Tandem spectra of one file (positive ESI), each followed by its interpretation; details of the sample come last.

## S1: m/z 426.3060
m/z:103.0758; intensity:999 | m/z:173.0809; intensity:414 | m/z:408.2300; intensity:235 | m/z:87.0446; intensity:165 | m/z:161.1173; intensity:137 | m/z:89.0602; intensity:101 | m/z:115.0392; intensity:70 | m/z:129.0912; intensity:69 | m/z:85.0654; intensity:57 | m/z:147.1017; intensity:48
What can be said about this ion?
Likely formula C20H40O8 ([M+NH4]+, ion C20H44NO8+). Estimated probability 0.78. RT = 6.7 min.
Fragment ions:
85.0654 C5H9O+
87.0446 C4H7O2+
89.0602 C4H9O2+
103.0758 C5H11O2+
115.0392 C5H7O3+
129.0912 C7H13O2+
147.1017 C7H15O3+
161.1173 C8H17O3+
173.0809 C8H13O4+

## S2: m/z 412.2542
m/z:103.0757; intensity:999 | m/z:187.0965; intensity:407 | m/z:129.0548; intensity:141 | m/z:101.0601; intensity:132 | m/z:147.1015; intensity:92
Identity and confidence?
Ion formula probably C18H38NO9+. Estimated probability 0.51. RT = 6.7 min.
Fragment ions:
101.0601 C5H9O2+
103.0757 C5H11O2+
129.0548 C6H9O3+
147.1015 C7H15O3+
187.0965 C9H15O4+

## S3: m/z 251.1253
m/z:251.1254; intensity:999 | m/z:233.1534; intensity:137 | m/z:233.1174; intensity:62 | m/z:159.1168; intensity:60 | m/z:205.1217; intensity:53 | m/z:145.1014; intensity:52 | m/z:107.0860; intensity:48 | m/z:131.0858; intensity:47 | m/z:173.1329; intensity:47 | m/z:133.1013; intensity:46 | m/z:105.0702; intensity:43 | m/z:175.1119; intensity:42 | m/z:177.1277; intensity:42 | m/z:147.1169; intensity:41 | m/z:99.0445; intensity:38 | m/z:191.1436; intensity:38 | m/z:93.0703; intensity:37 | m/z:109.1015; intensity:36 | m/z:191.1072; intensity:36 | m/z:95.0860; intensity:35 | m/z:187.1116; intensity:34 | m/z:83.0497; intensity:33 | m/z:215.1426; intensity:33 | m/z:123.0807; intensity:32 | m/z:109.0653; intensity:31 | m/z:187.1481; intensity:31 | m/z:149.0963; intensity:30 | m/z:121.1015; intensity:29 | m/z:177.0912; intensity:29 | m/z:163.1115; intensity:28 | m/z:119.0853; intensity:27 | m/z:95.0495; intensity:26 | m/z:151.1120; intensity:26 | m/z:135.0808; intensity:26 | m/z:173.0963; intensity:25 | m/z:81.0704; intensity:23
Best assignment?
Likely formula C12H20O4 ([M+Na]+, ion C12H20NaO4+). Estimated probability 0.72. RT = 6.8 min.
Fragment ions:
81.0704 C6H9+
83.0497 C5H7O+
93.0703 C7H9+
95.0495 C6H7O+
95.0860 C7H11+
99.0445 C5H7O2+
105.0702 C8H9+
107.0860 C8H11+
109.0653 C7H9O+
109.1015 C8H13+
119.0853 C9H11+
121.1015 C9H13+
123.0807 C8H11O+
131.0858 C10H11+
133.1013 C10H13+
135.0808 C9H11O+
145.1014 C11H13+
147.1169 C11H15+
149.0963 C10H13O+
151.1120 C10H15O+
159.1168 C12H15+
163.1115 C11H15O+
173.0963 C12H13O+
175.1119 C12H15O+
177.0912 C11H13O2+
177.1277 C12H17O+
191.1072 C12H15O2+
251.1254 precursor

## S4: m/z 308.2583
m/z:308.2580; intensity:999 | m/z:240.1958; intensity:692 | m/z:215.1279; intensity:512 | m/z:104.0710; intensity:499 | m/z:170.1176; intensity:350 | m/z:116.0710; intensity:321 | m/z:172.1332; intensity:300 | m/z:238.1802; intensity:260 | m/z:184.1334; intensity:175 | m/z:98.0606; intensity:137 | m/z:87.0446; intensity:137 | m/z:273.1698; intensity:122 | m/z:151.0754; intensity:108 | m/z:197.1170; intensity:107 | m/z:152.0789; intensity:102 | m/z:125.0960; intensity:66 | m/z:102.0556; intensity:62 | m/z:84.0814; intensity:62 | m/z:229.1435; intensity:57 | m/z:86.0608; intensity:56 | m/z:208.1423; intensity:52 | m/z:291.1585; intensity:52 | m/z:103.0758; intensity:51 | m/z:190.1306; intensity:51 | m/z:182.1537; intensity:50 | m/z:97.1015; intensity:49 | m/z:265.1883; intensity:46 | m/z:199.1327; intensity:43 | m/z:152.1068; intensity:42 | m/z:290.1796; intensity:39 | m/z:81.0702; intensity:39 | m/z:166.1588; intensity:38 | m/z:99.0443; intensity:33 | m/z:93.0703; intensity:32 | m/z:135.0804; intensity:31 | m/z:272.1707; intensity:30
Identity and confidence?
Ion formula C19H34NO2+; adduct and structure open. A better scan would help confirm this. Estimated probability 0.96. RT = 7.0 min.
Fragment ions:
81.0702 C6H9+
84.0814 C5H10N+
86.0608 C4H8NO+
87.0446 C4H7O2+
93.0703 C7H9+
97.1015 C7H13+
98.0606 C5H8NO+
99.0443 C5H7O2+
102.0556 C4H8NO2+
103.0758 C5H11O2+
104.0710 C4H10NO2+
116.0710 C5H10NO2+
125.0960 C8H13O+
135.0804 C9H11O+
151.0754 C9H11O2+
152.1068 C9H14NO+
166.1588 C11H20N+
170.1176 C9H16NO2+
172.1332 C9H18NO2+
182.1537 C11H20NO+
184.1334 C10H18NO2+
238.1802 C14H24NO2+
240.1958 C14H26NO2+
308.2580 precursor

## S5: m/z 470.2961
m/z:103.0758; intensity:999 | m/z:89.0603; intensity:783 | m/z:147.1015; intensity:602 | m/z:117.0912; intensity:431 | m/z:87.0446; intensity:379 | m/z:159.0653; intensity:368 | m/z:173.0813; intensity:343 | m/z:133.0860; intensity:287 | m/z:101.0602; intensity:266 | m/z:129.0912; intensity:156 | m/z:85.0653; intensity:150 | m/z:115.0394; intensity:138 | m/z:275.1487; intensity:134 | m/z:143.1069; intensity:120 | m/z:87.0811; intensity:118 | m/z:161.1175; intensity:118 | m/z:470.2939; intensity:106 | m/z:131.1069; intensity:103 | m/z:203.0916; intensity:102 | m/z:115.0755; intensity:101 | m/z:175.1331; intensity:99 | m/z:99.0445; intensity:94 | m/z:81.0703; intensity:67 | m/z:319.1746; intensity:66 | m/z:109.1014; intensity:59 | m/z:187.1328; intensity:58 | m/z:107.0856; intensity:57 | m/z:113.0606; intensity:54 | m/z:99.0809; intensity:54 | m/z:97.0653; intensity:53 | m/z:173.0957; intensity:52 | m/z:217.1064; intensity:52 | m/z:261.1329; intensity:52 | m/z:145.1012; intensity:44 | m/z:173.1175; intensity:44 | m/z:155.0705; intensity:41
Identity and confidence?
Likely formula C21H40O10 ([M+NH4]+, ion C21H44NO10+). Estimated probability 0.87. RT = 7.0 min.
Fragment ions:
81.0703 C6H9+
85.0653 C5H9O+
87.0446 C4H7O2+
87.0811 C5H11O+
89.0603 C4H9O2+
97.0653 C6H9O+
99.0445 C5H7O2+
99.0809 C6H11O+
101.0602 C5H9O2+
103.0758 C5H11O2+
107.0856 C8H11+
109.1014 C8H13+
113.0606 C6H9O2+
115.0394 C5H7O3+
115.0755 C6H11O2+
117.0912 C6H13O2+
129.0912 C7H13O2+
131.1069 C7H15O2+
133.0860 C6H13O3+
143.1069 C8H15O2+
145.1012 C11H13+
147.1015 C7H15O3+
155.0705 C8H11O3+
159.0653 C7H11O4+
161.1175 C8H17O3+
173.0813 C8H13O4+
173.0957 C12H13O+
173.1175 C9H17O3+
175.1331 C9H19O3+
187.1328 C10H19O3+
203.0916 C9H15O5+
470.2939 precursor

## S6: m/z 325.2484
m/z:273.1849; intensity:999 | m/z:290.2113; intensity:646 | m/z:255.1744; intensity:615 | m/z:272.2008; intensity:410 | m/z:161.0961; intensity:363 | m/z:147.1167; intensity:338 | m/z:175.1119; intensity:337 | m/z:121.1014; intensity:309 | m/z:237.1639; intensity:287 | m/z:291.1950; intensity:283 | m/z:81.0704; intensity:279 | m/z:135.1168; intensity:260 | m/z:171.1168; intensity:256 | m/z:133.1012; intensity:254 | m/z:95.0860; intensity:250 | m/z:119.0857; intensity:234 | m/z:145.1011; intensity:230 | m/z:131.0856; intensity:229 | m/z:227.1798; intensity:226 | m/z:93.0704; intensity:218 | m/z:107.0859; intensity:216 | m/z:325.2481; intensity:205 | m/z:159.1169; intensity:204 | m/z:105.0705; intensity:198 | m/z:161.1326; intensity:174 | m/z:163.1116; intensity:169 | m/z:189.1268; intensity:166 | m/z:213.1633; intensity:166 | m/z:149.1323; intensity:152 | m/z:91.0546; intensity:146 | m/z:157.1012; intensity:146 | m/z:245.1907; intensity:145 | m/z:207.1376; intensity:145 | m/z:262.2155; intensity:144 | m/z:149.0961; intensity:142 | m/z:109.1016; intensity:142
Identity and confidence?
Ion formula probably C18H33N2O3+. The call may need more than this one scan. Estimated probability 0.56. RT = 7.0 min.
Fragment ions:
81.0704 C6H9+
91.0546 C7H7+
93.0704 C7H9+
95.0860 C7H11+
105.0705 C8H9+
107.0859 C8H11+
109.1016 C8H13+
119.0857 C9H11+
121.1014 C9H13+
131.0856 C10H11+
133.1012 C10H13+
135.1168 C10H15+
145.1011 C11H13+
147.1167 C11H15+
149.0961 C10H13O+
149.1323 C11H17+
157.1012 C12H13+
159.1169 C12H15+
161.0961 C11H13O+
161.1326 C12H17+
163.1116 C11H15O+
171.1168 C13H15+
175.1119 C12H15O+
207.1376 C13H19O2+
227.1798 C17H23+
245.1907 C17H25O+
272.2008 C18H26NO+
325.2481 precursor

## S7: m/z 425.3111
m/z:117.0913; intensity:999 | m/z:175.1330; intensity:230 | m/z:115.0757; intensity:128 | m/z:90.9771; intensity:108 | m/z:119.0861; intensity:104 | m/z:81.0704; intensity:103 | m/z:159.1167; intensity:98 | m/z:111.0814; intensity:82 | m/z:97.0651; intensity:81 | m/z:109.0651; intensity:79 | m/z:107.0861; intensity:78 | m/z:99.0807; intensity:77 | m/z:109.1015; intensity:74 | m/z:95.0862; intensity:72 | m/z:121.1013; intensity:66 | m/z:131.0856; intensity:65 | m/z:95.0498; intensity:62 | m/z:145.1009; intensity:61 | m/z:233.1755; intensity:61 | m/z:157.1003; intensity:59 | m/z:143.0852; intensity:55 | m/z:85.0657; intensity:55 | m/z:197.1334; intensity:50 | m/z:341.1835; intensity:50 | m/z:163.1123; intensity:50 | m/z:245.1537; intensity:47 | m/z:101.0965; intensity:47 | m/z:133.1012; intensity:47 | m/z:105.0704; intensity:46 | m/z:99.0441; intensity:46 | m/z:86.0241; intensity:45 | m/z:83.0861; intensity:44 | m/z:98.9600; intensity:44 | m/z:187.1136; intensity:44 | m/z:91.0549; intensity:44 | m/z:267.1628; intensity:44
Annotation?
[M+H]+ of C21H44O8; probably PPG (7), CC(O)COC(C)COC(C)COC(C)COC(C)COC(C)COC(C)CO or a near isomer. Estimated probability 0.80. RT = 7.0 min.
Fragment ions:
81.0704 C6H9+
83.0861 C6H11+
85.0657 C5H9O+
91.0549 C7H7+
95.0498 C6H7O+
95.0862 C7H11+
97.0651 C6H9O+
99.0441 C5H7O2+
99.0807 C6H11O+
101.0965 C6H13O+
105.0704 C8H9+
107.0861 C8H11+
109.0651 C7H9O+
109.1015 C8H13+
111.0814 C7H11O+
115.0757 C6H11O2+
117.0913 C6H13O2+
119.0861 C9H11+
121.1013 C9H13+
131.0856 C10H11+
133.1012 C10H13+
143.0852 C11H11+
145.1009 C11H13+
159.1167 C12H15+
163.1123 C11H15O+
175.1330 C9H19O3+
197.1334 C15H17+
233.1755 C12H25O4+
Structure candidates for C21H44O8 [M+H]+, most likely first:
0.29 PPG (7), CC(O)COC(C)COC(C)COC(C)COC(C)COC(C)COC(C)CO
0.05 CC(O)COCC(C)OCC(C)OCC(C)OCC(C)OCC(C)OCC(C)O
0.04 OCCCOCCCOCCCOCCCOCCCOCCCOCCCO
0.62 something else

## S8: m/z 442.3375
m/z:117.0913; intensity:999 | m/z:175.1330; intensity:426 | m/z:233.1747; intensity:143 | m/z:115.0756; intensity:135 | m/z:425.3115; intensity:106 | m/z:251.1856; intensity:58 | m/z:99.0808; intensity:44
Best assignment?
[M+NH4]+ of C21H44O8, probably PPG (7), CC(O)COC(C)COC(C)COC(C)COC(C)COC(C)COC(C)CO. Likely class: Organooxygen compounds. Estimated probability 0.76. RT = 7.1 min.
Fragment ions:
99.0808 C6H11O+
115.0756 C6H11O2+
117.0913 C6H13O2+
175.1330 C9H19O3+
233.1747 C12H25O4+
251.1856 C12H27O5+
425.3115 C21H45O8+
Structure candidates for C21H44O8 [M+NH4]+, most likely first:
0.76 PPG (7), CC(O)COC(C)COC(C)COC(C)COC(C)COC(C)COC(C)CO
0.04 CC(O)COCC(C)OCC(C)OCC(C)OCC(C)OCC(C)OCC(C)O
0.20 something else

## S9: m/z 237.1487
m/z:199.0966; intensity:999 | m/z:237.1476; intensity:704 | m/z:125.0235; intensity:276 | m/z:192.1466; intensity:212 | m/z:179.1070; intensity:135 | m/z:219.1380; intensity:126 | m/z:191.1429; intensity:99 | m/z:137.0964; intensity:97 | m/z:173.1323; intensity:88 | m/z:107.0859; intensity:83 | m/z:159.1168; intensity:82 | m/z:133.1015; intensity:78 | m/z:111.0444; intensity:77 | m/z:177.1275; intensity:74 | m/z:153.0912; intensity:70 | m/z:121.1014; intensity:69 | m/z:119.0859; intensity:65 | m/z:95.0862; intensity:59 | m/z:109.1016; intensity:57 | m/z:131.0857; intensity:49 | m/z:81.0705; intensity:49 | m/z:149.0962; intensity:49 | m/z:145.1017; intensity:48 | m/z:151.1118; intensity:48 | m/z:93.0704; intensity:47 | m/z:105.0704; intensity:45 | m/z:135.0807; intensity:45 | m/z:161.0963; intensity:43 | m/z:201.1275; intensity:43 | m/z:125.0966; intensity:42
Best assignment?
Mass differences fit H2O to 219.1380. Low-mass fragments fit 159.1168 C12H15+, 137.0964 C9H13O+, 133.1015 C10H13+, 125.0235 C6H5O3+, 121.1014 C9H13+, 119.0859 C9H11+, 111.0444 C6H7O2+, 109.1016 C8H13+, 107.0859 C8H11+, 95.0862 C7H11+. RT = 7.1 min

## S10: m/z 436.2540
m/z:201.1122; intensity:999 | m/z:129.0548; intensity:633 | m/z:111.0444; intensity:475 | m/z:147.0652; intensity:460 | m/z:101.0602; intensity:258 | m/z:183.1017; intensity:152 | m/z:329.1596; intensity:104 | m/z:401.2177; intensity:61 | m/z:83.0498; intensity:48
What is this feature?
[M+NH4]+ of C20H34O9, probably (AA-BD)2 linear, O=C(O)CCCCC(=O)OCCCCOC(=O)CCCCC(=O)OCCCCO. Likely class: Hydroxy acids and derivatives. Estimated probability 0.82. RT = 7.3 min.
Fragment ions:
83.0498 C5H7O+
101.0602 C5H9O2+ (*CCCCC(=O)O)
111.0444 C6H7O2+
129.0548 C6H9O3+
147.0652 C6H11O4+ (*OC(=O)CCCCC(=O)O)
183.1017 C10H15O3+
201.1122 C10H17O4+
401.2177 C20H33O8+
Structure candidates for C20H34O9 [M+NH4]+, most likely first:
0.82 (AA-BD)2 linear, O=C(O)CCCCC(=O)OCCCCOC(=O)CCCCC(=O)OCCCCO
0.18 something else

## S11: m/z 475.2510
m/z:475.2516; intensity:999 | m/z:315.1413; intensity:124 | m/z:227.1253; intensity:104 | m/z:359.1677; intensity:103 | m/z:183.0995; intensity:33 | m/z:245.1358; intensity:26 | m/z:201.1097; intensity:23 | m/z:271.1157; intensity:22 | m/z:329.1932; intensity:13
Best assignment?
Likely formula C21H40O10 ([M+Na]+, ion C21H40NaO10+). Another ion of the same compound would help confirm this. Estimated probability 0.92. RT = 7.5 min.
Fragment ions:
183.0995 C8H16NaO3+
201.1097 C8H18NaO4+
227.1253 C10H20NaO4+
245.1358 C10H22NaO5+
271.1157 C11H20NaO6+
359.1677 C15H28NaO8+
475.2516 precursor

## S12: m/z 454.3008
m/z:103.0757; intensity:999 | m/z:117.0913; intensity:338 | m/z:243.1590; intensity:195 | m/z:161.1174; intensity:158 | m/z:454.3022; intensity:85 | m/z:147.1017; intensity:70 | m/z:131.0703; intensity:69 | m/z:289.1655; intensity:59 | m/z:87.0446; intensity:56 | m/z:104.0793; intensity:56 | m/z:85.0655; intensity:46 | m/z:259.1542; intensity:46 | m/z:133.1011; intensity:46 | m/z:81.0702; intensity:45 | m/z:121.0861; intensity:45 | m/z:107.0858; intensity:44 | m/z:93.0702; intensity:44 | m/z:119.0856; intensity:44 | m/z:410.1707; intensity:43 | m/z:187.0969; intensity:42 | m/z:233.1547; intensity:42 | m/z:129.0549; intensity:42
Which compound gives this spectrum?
Likely formula C21H40O9 ([M+NH4]+, ion C21H44NO9+). Estimated probability 0.75. RT = 7.5 min.
Fragment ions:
81.0702 C6H9+
85.0655 C5H9O+
87.0446 C4H7O2+
93.0702 C7H9+
103.0757 C5H11O2+
107.0858 C8H11+
117.0913 C6H13O2+
119.0856 C9H11+
121.0861 C5H13O3+
129.0549 C6H9O3+
131.0703 C6H11O3+
133.1011 C10H13+
147.1017 C7H15O3+
161.1174 C8H17O3+
187.0969 C9H15O4+
233.1547 C15H21O2+
243.1590 C13H23O4+
454.3022 precursor

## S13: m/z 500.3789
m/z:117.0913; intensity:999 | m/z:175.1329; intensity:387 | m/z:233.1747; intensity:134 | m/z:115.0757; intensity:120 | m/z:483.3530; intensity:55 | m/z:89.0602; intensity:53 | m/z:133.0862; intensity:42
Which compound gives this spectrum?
[M+NH4]+ of C24H50O9, probably PPG (8), CC(O)COC(C)COC(C)COC(C)COC(C)COC(C)COC(C)COC(C)CO. Likely class: Organooxygen compounds. Estimated probability 0.77. RT = 7.7 min.
Fragment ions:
89.0602 C4H9O2+ (*COC(C)CO)
115.0757 C6H11O2+
117.0913 C6H13O2+
133.0862 C6H13O3+
175.1329 C9H19O3+
233.1747 C12H25O4+
483.3530 C24H51O9+
Structure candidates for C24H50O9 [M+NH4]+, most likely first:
0.77 PPG (8), CC(O)COC(C)COC(C)COC(C)COC(C)COC(C)COC(C)COC(C)CO
0.05 OCCCOCCCOCCCOCCCOCCCOCCCOCCCOCCCO
0.04 CC(O)COC(C)COC(C)COC(C)COCC(C)OCC(C)OCC(C)OCC(C)O
0.14 something else

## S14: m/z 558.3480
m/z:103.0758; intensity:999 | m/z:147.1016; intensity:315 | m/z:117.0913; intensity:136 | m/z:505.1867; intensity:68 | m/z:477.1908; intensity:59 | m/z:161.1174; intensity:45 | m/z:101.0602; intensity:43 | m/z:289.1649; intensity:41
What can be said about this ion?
Ion formula probably C25H52NO12+. Estimated probability 0.83. RT = 7.8 min.
Fragment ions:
101.0602 C5H9O2+
103.0758 C5H11O2+
117.0913 C6H13O2+
147.1016 C7H15O3+
161.1174 C8H17O3+
289.1649 C14H25O6+

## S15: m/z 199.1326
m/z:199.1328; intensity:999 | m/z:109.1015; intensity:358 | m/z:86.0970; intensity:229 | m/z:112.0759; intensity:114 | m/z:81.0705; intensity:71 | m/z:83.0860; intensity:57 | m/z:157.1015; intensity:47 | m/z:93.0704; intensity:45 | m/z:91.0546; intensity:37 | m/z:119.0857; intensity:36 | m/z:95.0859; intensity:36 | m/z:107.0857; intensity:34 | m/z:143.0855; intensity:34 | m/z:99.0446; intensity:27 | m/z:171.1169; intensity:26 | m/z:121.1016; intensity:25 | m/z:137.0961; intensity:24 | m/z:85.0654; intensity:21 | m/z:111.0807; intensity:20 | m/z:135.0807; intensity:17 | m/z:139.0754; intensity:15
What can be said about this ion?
Low-mass fragments fit 137.0961 C9H13O+, 121.1016 C9H13+, 111.0807 C7H11O+, 109.1015 C8H13+, 107.0857 C8H11+, 99.0446 C5H7O2+, 95.0859 C7H11+, 93.0704 C7H9+, 85.0654 C5H9O+, 83.0860 C6H11+, 81.0705 C6H9+. RT = 7.8 min

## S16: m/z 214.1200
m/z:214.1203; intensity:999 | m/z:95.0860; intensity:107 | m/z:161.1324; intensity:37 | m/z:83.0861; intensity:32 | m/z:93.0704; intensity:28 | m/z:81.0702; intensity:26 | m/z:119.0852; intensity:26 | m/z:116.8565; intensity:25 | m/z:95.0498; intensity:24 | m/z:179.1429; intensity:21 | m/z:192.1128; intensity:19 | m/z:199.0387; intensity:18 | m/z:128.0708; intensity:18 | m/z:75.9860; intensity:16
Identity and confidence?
Low-mass fragments fit 128.0708 C6H10NO2+, 95.0860 C7H11+, 95.0498 C6H7O+, 93.0704 C7H9+, 83.0861 C6H11+, 81.0702 C6H9+. RT = 7.8 min

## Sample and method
Source given for the study: environmental samples
Instrument: Q Exactive
Preparation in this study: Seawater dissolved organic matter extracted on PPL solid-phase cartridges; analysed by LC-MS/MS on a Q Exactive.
Sample metadata: setting: coastal survey (MBHUI); extract: PPL solid phase extraction; material: seawater dissolved organic matter (PPL extract)
Data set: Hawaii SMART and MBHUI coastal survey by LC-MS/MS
Keywords: DOM, Hawaii, Non-targeted LC-MS/MS
